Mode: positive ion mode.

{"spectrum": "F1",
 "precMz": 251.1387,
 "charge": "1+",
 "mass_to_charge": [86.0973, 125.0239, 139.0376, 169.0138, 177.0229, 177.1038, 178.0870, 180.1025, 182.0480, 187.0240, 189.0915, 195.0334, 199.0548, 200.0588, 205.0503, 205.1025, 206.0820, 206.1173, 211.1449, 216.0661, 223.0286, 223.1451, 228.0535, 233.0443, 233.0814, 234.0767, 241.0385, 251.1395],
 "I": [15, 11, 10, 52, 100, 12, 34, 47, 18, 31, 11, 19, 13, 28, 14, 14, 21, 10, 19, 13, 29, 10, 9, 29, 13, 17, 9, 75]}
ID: Tentative composition C13H19N2O3+. A better scan would help confirm this. Much of the strong signal is not assigned to this ion. Retention 524 s.

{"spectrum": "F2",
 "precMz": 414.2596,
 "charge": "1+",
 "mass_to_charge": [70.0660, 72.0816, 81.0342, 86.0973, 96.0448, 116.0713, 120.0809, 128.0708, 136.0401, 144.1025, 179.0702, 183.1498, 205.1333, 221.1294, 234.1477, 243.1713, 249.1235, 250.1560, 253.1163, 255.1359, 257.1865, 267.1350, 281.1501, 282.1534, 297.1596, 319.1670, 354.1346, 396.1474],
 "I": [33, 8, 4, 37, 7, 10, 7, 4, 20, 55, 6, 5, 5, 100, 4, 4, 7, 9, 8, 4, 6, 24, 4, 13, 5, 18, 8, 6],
 "ann": ["C4H8N+", "C4H10N+", "C5H5O+", "C5H12N+", "C5H6NO+", "C5H10NO2+", "C8H10N+", "C6H10NO2+", "C7H6NO2+", "C7H14NO2+", "C10H11O3+", "C10H19N2O+", "", "C12H17N2O2+", "", "", "", "C13H20N3O2+", "", "C12H19N2O4+", "C13H25N2O3+", "C13H19N2O4+", "C14H21N2O4+", "", "", "C17H23N2O4+ loss of C3H13NO2", "", ""]}
ID: Tentative composition C20H36N3O6+. Estimated probability 0.54. Retention 525 s.

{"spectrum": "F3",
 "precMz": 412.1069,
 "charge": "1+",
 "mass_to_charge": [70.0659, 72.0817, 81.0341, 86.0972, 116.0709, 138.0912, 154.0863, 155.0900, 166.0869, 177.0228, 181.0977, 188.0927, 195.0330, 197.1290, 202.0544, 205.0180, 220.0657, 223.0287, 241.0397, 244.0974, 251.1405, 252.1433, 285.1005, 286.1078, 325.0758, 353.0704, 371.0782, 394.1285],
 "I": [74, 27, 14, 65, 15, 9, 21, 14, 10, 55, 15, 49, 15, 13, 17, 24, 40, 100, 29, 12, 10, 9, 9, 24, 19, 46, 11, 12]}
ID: Fragments with one fitting formula: 116.0709 C5H10NO2+, 86.0972 C5H12N+, 81.0341 C5H5O+, 72.0817 C4H10N+, 70.0659 C4H8N+. Commonly read as 86.0972 (leucine or isoleucine immonium), 70.0659 (proline immonium), though other structures fit. Formula candidates: C18H22NO8S+ 0.12. Retention 525 s.

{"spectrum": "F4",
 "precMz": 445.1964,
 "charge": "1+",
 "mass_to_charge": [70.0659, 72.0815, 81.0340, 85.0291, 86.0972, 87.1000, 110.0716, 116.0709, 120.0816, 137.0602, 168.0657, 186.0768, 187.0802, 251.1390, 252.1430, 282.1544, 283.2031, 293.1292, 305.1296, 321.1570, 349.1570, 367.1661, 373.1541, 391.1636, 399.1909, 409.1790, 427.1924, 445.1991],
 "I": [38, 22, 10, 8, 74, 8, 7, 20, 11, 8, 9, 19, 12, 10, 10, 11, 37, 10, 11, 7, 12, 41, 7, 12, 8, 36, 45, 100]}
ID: Fragments with one fitting formula: 120.0816 C8H10N+, 116.0709 C5H10NO2+, 110.0716 C5H8N3+, 86.0972 C5H12N+, 85.0291 C4H5O2+, 81.0340 C5H5O+, 72.0815 C4H10N+, 70.0659 C4H8N+. Commonly read as 86.0972 (leucine or isoleucine immonium), 70.0659 (proline immonium), though other structures fit. Retention 526 s.

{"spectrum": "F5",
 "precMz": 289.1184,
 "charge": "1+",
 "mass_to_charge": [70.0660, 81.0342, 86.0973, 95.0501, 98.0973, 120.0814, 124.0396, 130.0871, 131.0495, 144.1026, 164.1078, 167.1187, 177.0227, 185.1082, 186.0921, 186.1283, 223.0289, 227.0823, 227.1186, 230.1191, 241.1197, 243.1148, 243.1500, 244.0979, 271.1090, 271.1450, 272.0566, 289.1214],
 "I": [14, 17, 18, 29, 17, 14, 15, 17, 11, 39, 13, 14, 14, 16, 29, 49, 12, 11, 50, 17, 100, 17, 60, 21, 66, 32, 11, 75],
 "ann": ["C4H8N+", "C5H5O+", "C5H12N+", "C6H7O+", "C6H12N+", "C8H10N+", "C6H6NO2+", "C6H12NO2+", "C9H7O+", "", "C10H14NO+", "", "", "C12H13N2+", "C12H12NO+", "C13H16N+", "", "C13H11N2O2+ loss of C2H6O2", "C14H15N2O+ loss of CH2O3", "C14H16NO2+ loss of CHNO2", "", "C14H15N2O2+ loss of CH2O2", "", "C14H14NO3+ loss of CH3NO", "C15H15N2O3+ loss of H2O", "", "", "C15H17N2O4+ precursor"]}
ID: The ion is C15H17N2O4+. Estimated probability 1.00. Retention 523 s.

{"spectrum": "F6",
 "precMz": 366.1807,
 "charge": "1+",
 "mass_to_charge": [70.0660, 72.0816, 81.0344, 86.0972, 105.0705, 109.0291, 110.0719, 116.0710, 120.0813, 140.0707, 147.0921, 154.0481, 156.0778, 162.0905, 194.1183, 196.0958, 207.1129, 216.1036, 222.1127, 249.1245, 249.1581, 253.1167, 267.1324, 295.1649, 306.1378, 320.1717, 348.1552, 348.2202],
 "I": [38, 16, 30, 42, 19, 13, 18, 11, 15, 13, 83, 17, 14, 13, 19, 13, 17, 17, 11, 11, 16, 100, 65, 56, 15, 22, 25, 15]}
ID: Fragments with one fitting formula: 156.0778 C6H10N3O2+, 147.0921 C9H11N2+, 120.0813 C8H10N+, 116.0710 C5H10NO2+, 110.0719 C5H8N3+, 109.0291 C6H5O2+, 105.0705 C8H9+, 86.0972 C5H12N+, 81.0344 C5H5O+, 72.0816 C4H10N+, 70.0660 C4H8N+. Commonly read as 110.0719 (histidine immonium), 86.0972 (leucine or isoleucine immonium), 70.0660 (proline immonium), though other structures fit. Retention 524 s.

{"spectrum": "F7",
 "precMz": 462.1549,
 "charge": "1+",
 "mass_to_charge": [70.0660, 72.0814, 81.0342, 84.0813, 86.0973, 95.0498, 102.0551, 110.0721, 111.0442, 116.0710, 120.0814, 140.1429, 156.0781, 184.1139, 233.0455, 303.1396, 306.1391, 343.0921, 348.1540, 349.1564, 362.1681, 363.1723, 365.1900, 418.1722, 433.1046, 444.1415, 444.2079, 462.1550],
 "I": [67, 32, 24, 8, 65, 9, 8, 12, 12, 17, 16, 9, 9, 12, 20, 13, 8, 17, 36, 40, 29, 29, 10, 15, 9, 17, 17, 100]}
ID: Fragments with one fitting formula: 120.0814 C8H10N+, 116.0710 C5H10NO2+, 111.0442 C6H7O2+, 110.0721 C5H8N3+, 102.0551 C4H8NO2+, 95.0498 C6H7O+, 86.0973 C5H12N+, 84.0813 C5H10N+, 81.0342 C5H5O+, 72.0814 C4H10N+, 70.0660 C4H8N+. Commonly read as 120.0814 (phenylalanine immonium), 110.0721 (histidine immonium), 86.0973 (leucine or isoleucine immonium), though other structures fit. Retention 522 s.

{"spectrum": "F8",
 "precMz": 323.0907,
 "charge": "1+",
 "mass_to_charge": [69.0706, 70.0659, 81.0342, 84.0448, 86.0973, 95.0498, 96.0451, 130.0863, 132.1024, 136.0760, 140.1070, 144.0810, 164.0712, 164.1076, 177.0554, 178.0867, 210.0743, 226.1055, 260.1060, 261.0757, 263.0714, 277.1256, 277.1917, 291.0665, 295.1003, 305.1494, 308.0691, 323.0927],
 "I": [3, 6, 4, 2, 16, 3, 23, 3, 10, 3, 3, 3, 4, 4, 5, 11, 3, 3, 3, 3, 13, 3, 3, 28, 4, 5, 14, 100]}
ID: Losses from the precursor: CH4O to 291.0665, C2H4O2 to 263.0714. Formula candidates: C11H19N2O7S+ 0.68. The first would be C11H18N2O7S as [M+H]+. Assuming C11H19N2O7S+: fragments: 291.0665 C10H15N2O6S+, 263.0714 C9H15N2O5S+, 178.0867 C10H12NO2+, 177.0554 C10H9O3+, 164.1076 C10H14NO+, 164.0712 C9H10NO2+, 144.0810 C10H10N+, 140.1070 C8H14NO+, 136.0760 C8H10NO+, 132.1024 C6H14NO2+, 130.0863 C6H12NO2+, 96.0451 C5H6NO+, 95.0498 C6H7O+, 86.0973 C5H12N+, 84.0448 C4H6NO+, 81.0342 C5H5O+, 70.0659 C4H8N+, 69.0706 C5H9+. Retention 523 s.

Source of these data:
Source given for the study: cereal vinegar sediment (food)
MS platform: Q Exactive HF-X
Run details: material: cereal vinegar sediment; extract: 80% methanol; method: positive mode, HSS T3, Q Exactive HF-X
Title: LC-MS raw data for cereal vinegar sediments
